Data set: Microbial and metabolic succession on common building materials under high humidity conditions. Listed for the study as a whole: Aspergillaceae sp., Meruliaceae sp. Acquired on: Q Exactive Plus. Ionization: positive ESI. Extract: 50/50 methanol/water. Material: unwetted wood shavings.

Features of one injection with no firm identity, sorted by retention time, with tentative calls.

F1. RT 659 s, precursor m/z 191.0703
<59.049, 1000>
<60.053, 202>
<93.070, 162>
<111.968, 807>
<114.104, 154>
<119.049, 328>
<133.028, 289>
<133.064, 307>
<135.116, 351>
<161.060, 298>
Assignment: Tentative composition C11H11O3+. (p = 0.81)

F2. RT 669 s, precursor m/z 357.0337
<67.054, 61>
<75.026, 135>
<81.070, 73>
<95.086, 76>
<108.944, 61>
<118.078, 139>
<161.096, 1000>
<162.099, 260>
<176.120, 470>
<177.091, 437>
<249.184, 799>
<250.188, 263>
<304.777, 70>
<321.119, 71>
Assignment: Tentative composition C20H14KO2S+. Another ion of the same compound would help confirm this. Some main peaks are unassigned, so the spectrum may be mixed.

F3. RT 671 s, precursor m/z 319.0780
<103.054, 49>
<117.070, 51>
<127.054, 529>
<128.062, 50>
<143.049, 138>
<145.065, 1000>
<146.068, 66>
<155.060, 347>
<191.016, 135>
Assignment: Tentatively 2-naphthalen-1-ylsulfonylnaphthalene, O=S(=O)(c1ccc2ccccc2c1)c1cccc2ccccc12 or a related isomer (C20H14O2S, [M+H]+). Likely class: Naphthalenes. (p = 0.50).
Ranked candidates for C20H14O2S [M+H]+: 2-naphthalen-2-ylsulfonylnaphthalene, O=S(=O)(c1ccc2ccccc2c1)c1ccc2ccccc2c1 (0.18); 1-naphthalen-1-ylsulfonylnaphthalene, O=S(=O)(c1cccc2ccccc12)c1cccc2ccccc12 (0.15); 2-naphthalen-1-ylsulfonylnaphthalene, O=S(=O)(c1ccc2ccccc2c1)c1cccc2ccccc12 (0.10); not listed (0.57)

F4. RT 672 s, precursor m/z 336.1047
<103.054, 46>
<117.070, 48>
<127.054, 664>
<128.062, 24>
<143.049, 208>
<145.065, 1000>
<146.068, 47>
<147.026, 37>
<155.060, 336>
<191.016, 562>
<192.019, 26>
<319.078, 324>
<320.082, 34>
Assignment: Tentative composition C20H18NO2S+. (p = 0.61).
Ranked candidates for C20H14O2S [M+NH4]+: 1-naphthalen-1-ylsulfonylnaphthalene, O=S(=O)(c1cccc2ccccc12)c1cccc2ccccc12 (0.21); 2-naphthalen-2-ylsulfonylnaphthalene, O=S(=O)(c1ccc2ccccc2c1)c1ccc2ccccc2c1 (0.11); 2-naphthalen-1-ylsulfonylnaphthalene, O=S(=O)(c1ccc2ccccc2c1)c1cccc2ccccc12 (0.06); not listed (0.62)

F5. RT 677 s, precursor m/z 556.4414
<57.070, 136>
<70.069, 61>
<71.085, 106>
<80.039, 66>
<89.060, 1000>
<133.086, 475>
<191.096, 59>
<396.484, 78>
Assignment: Tentatively Octaethylene glycol monododecyl ether, CCCCCCCCCCCCOCCOCCOCCOCCOCCOCCOCCOCCO or a related isomer (C28H58O9, [M+NH4]+). (p = 0.69).
Ranked candidates for C28H58O9 [M+NH4]+: Octaethylene glycol monododecyl ether, CCCCCCCCCCCCOCCOCCOCCOCCOCCOCCOCCOCCO (0.69); not listed (0.31)

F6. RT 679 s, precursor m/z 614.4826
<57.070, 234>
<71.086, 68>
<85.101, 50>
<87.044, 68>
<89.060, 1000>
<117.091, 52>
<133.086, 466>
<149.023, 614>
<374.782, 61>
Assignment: Ion C31H68NO10+, likely [M+NH4]+ of C31H64O10; structure open. (p = 0.83).
Ranked candidates for C31H64O10 [M+NH4]+: CCCCCCCCCCCCCOCCOCCOCCOCCOCCOCCOCCOCCOCCO (0.45); CC(C)CCCCCCCCCCOCCOCCOCCOCCOCCOCCOCCOCCOCCO (0.11); not listed (0.44)

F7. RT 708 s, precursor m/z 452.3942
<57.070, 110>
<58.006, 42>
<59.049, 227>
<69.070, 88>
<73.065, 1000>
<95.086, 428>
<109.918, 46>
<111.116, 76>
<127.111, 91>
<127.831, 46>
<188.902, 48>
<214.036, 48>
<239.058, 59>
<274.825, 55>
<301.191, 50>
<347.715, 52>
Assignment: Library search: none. No formula scored well. By mass alone: 111.116 C8H15+, 95.086 C7H11+, 69.070 C5H9+, 59.049 C3H7O+, 57.070 C4H9+.

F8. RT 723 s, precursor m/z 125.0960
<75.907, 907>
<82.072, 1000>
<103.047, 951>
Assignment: Tentative composition C8H13O+.

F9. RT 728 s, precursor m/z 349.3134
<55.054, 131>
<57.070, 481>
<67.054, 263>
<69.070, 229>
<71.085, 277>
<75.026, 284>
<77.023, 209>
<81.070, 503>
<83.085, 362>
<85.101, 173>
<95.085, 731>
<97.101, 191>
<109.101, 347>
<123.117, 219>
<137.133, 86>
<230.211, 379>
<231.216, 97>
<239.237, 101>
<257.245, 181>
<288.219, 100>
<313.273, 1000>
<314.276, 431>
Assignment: Tentative composition C19H42NO4+. The selected precursor is its M+1 isotope peak. (p = 0.73)

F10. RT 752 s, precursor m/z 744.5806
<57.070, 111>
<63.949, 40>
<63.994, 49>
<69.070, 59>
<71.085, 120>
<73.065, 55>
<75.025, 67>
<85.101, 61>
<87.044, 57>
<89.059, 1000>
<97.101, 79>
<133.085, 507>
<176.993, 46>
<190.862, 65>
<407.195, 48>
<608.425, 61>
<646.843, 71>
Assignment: Tentatively CCCCCCCCCCCCCCCCOCCOCCOCCOCCOCCOCCOCCOCCOCCOCCOCCO or a related isomer (C38H78O12, [M+NH4]+). (p = 0.62).
Ranked candidates for C38H78O12 [M+NH4]+: CCCCCCCCCCCCCCCCOCCOCCOCCOCCOCCOCCOCCOCCOCCOCCOCCO (0.62); not listed (0.38)

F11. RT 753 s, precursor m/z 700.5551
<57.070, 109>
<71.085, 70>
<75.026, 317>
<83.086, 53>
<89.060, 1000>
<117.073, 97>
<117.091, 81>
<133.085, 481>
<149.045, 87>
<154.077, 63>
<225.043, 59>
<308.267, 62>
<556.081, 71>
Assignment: Ion C36H78NO11+, likely [M+NH4]+ of C36H74O11; structure open. (p = 0.80).
Ranked candidates for C36H74O11 [M+NH4]+: CCCCCCCCCCCCCCCCOCCOCCOCCOCCOCCOCCOCCOCCOCCOCCO (0.49); not listed (0.51)

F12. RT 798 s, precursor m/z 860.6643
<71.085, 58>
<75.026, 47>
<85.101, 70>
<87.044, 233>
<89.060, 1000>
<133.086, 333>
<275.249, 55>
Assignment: Tentatively CCCCCCCCCCCCCCCCCCOCCOCCOCCOCCOCCOCCOCCOCCOCCOCCOCCOCCOCCO or a related isomer (C44H90O14, [M+NH4]+). Likely class: Organooxygen compounds. (p = 0.58).
Ranked candidates for C44H90O14 [M+NH4]+: CCCCCCCCCCCCCCCCCCOCCOCCOCCOCCOCCOCCOCCOCCOCCOCCOCCOCCOCCO (0.58); not listed (0.42)

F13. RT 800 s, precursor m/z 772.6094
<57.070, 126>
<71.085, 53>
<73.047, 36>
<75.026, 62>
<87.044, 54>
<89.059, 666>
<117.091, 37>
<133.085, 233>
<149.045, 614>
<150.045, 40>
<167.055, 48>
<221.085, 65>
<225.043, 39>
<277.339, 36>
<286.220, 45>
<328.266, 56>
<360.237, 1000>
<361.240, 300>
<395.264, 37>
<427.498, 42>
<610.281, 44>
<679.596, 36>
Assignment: Tentative composition C40H86NO12+. (p = 0.69)

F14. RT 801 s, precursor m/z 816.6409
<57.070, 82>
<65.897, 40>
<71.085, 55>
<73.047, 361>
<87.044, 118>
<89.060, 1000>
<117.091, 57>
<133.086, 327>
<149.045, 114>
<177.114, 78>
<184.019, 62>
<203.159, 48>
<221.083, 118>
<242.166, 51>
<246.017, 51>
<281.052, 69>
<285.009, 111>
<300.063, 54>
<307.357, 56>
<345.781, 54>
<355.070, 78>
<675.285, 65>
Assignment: Tentatively CCCCCCCCCCCCCCCCCCOCCOCCOCCOCCOCCOCCOCCOCCOCCOCCOCCOCCO or a related isomer (C42H86O13, [M+NH4]+). (p = 0.51).
Ranked candidates for C42H86O13 [M+NH4]+: CCCCCCCCCCCCCCCCCCOCCOCCOCCOCCOCCOCCOCCOCCOCCOCCOCCOCCO (0.41); CCCCCCCCCCOCCOCCOCCOCCOCCOCCOCCOCCOCCOCCOCCOCCOCCCCCCCC (0.12); CCCCCCCCCOCCOCCOCCOCCOCCOCCOCCOCCOCCOCCOCCOCCOCCCCCCCCC (0.10); not listed (0.37)

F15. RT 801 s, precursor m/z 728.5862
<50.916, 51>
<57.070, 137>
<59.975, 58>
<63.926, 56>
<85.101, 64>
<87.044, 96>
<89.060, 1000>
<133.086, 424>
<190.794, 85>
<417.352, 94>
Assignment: Tentatively CCCCCCCCCCCCCCCCCCOCCOCCOCCOCCOCCOCCOCCOCCOCCOCCO or a related isomer (C38H78O11, [M+NH4]+). Likely class: Organooxygen compounds. (p = 0.57).
Ranked candidates for C38H78O11 [M+NH4]+: CCCCCCCCCCCCCCCCCCOCCOCCOCCOCCOCCOCCOCCOCCOCCOCCO (0.57); not listed (0.43)
